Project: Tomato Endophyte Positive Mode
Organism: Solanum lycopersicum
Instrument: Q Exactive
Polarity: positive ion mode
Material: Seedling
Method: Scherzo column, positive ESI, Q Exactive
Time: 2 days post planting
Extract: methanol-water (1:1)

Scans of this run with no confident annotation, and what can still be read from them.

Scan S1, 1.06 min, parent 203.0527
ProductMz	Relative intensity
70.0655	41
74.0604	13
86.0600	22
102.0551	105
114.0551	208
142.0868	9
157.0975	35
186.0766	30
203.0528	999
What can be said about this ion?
No confident match or formula.

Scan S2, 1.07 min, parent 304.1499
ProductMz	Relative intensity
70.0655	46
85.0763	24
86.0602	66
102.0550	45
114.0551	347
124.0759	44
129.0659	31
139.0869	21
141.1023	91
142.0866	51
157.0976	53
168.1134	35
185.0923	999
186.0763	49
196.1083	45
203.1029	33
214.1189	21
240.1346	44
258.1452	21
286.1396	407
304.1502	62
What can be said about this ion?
Mass differences fit H2O to 286.1396. Main product ions: 286.1396 C12H20N3O5+, 185.0923 C8H13N2O3+. Likely Nicotianamine, NC(CCNC(CCN1CCC1C(=O)O)C(=O)O)C(=O)O (C12H21N3O6, [M+H]+). Class: Carboxylic acids and derivatives. Estimated probability 0.76.
Chance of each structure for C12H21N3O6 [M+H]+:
Nicotianamine, NC(CCNC(CCN1CCC1C(=O)O)C(=O)O)C(=O)O: 0.76
something else: 0.24

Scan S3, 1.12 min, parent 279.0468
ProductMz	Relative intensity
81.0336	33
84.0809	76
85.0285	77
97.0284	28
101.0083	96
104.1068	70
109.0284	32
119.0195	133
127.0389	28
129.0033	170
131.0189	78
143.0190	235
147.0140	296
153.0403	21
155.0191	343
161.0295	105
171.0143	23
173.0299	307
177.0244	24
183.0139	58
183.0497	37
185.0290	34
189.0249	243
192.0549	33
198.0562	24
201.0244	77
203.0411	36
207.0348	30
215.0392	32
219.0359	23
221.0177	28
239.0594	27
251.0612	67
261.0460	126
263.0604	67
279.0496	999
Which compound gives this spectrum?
Small ions: 127.0389 C6H7O3+, 109.0284 C6H5O2+, 97.0284 C5H5O2+, 85.0285 C4H5O2+, 81.0336 C5H5O+.

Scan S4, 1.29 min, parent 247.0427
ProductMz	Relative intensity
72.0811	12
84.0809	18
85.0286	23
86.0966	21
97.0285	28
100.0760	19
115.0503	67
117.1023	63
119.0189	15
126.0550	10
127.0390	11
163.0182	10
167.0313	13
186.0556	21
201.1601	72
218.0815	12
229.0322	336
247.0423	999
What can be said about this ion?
Mass differences fit H2O to 229.0322. Ion C7H12NaO8+, likely [M+Na]+ of C7H12O8; structure open. This scan alone may not settle the call. Estimated probability 0.92.
Chance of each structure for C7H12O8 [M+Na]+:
2,3,4,5,6-pentahydroxy-7-oxoheptanoic acid, O=CC(O)C(O)C(O)C(O)C(O)C(=O)O: 0.05
2,3-dihydroxy-3-(3,4,5-trihydroxyoxolan-2-yl)propanoic acid, O=C(O)C(O)C(O)C1OC(O)C(O)C1O: 0.05
O=C(O)OCC1OC(O)C(O)C(O)C1O: 0.05
something else: 0.85

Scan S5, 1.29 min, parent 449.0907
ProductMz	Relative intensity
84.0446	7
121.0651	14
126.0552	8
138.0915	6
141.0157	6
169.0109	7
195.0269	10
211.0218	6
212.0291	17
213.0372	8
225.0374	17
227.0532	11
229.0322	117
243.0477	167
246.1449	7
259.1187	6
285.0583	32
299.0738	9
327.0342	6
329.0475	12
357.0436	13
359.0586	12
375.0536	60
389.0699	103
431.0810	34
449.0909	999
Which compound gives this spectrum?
Mass differences fit H2O to 431.0810, C2H4O2 to 389.0699. Peaks explained: 431.0810 C15H20NaO13+, 389.0699 C13H18NaO12+, 375.0536 C12H16NaO12+, 285.0583 C10H14NaO8+, 243.0477 C8H12NaO7+, 229.0322 C7H10NaO7+. Tentative composition C15H22NaO14+. Estimated probability 0.70.

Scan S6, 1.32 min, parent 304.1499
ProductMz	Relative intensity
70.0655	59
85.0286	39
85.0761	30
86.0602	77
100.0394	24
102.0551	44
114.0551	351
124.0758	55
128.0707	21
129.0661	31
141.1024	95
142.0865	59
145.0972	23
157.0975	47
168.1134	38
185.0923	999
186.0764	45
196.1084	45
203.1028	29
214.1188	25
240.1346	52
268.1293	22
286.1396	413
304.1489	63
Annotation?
Mass differences fit H2O to 286.1396. Main product ions: 286.1396 C12H20N3O5+, 185.0923 C8H13N2O3+, 114.0551 C5H8NO2+. Likely Nicotianamine, NC(CCNC(CCN1CCC1C(=O)O)C(=O)O)C(=O)O (C12H21N3O6, [M+H]+). Class: Carboxylic acids and derivatives. Estimated probability 0.75.
Chance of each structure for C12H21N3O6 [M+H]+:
Nicotianamine, NC(CCNC(CCN1CCC1C(=O)O)C(=O)O)C(=O)O: 0.75
something else: 0.25

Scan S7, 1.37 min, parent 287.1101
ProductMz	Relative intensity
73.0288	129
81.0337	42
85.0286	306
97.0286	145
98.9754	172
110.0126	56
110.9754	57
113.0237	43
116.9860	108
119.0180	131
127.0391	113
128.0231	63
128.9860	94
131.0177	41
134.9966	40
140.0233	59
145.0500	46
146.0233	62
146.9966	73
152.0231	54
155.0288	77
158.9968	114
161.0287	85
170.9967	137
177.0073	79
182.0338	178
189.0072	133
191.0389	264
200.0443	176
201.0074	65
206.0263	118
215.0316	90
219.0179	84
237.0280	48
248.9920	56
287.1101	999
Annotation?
Small ions: 97.0286 C5H5O2+, 85.0286 C4H5O2+, 81.0337 C5H5O+, 73.0288 C3H5O2+.

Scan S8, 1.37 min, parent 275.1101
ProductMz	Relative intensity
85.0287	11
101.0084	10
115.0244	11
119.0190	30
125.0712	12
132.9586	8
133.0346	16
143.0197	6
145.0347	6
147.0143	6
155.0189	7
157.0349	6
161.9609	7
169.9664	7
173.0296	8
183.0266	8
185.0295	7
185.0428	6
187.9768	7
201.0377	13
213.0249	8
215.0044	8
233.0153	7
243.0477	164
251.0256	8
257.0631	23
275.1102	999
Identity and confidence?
Composition C10H20NaO7+; not identified further. This ion alone may not settle the call.

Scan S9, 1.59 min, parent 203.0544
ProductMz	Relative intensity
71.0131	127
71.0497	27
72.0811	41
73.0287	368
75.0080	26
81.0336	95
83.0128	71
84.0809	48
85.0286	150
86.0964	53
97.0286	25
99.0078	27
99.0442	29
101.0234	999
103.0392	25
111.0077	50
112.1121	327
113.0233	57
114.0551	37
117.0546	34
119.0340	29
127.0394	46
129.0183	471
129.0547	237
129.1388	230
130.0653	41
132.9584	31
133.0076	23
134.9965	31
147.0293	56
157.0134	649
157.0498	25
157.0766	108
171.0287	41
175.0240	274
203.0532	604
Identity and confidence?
Mass differences fit C2H4 to 175.0240, C2H6O to 157.0134, C2H2O3 to 129.0547, C5H8O4 to 71.0131. Small ions: 157.0134 C6H5O5+, 129.0547 C6H9O3+, 129.0183 C5H5O4+, 101.0234 C4H5O3+, 73.0287 C3H5O2+.

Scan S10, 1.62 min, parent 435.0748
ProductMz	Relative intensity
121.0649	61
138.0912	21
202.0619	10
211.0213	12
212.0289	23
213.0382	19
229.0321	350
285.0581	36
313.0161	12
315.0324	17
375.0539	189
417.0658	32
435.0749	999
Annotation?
Mass differences fit C2H4O2 to 375.0539. Fragment formulas: 375.0539 C12H16NaO12+, 285.0581 C10H14NaO8+, 229.0321 C7H10NaO7+, 121.0649 C8H9O+. Tentative composition C14H20NaO14+. Estimated probability 0.83.

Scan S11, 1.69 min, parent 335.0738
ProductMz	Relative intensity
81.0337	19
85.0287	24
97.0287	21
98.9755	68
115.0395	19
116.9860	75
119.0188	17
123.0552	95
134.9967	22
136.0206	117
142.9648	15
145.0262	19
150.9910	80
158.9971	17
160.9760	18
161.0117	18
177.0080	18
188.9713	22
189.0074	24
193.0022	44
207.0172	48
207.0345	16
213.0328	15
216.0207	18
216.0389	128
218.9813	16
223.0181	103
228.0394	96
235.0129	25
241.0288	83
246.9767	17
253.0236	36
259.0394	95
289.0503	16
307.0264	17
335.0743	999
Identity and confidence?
Small ions: 123.0552 C6H7N2O+, 115.0395 C5H7O3+, 97.0287 C5H5O2+, 85.0287 C4H5O2+, 81.0337 C5H5O+.

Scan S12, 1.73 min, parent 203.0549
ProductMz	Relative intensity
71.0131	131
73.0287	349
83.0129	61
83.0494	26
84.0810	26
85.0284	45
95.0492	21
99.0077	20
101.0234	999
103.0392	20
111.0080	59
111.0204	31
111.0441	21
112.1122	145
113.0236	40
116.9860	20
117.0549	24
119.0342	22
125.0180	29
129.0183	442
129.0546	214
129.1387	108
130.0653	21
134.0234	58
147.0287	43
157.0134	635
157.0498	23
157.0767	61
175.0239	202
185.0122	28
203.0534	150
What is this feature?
Mass differences fit C2H4 to 175.0239, C2H6O to 157.0134, C2H2O3 to 129.0546, C5H8O4 to 71.0131. Tentative composition C8H11O6+. This spectrum alone may not be enough to confirm it. Estimated probability 0.61.

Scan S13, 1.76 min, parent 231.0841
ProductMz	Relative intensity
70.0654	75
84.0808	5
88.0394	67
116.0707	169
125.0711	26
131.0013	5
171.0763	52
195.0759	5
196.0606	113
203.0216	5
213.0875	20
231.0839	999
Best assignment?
Small ions: 171.0763 C7H11N2O3+, 125.0711 C6H9N2O+, 88.0394 C3H6NO2+, 70.0654 C4H8N+.

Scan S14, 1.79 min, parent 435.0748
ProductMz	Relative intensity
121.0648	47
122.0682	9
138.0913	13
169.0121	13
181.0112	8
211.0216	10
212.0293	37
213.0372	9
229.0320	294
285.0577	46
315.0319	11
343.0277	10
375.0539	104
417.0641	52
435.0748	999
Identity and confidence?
Mass differences fit H2O to 417.0641, C2H4O2 to 375.0539. Main product ions: 417.0641 C14H18NaO13+, 375.0539 C12H16NaO12+, 229.0320 C7H10NaO7+, 121.0648 C8H9O+. Tentative composition C14H20NaO14+. Estimated probability 0.83.

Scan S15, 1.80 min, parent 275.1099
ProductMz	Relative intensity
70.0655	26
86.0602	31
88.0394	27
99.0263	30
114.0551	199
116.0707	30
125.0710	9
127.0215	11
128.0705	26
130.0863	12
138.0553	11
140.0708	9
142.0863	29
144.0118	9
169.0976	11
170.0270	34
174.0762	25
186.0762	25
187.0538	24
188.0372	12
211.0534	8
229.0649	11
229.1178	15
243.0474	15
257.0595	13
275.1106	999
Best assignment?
Small ions: 142.0863 C7H12NO2+, 116.0707 C5H10NO2+, 114.0551 C5H8NO2+, 88.0394 C3H6NO2+, 86.0602 C4H8NO+.

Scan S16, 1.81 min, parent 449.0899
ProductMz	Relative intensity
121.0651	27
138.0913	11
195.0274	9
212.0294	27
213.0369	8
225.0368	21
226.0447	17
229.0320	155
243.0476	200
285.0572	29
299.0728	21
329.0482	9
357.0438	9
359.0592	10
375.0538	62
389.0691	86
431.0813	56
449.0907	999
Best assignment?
Mass differences fit C2H4O2 to 389.0691. Assigned ions: 431.0813 C15H20NaO13+, 389.0691 C13H18NaO12+, 375.0538 C12H16NaO12+, 285.0572 C10H14NaO8+, 243.0476 C8H12NaO7+, 229.0320 C7H10NaO7+. Tentative composition C15H22NaO14+. Estimated probability 0.70.
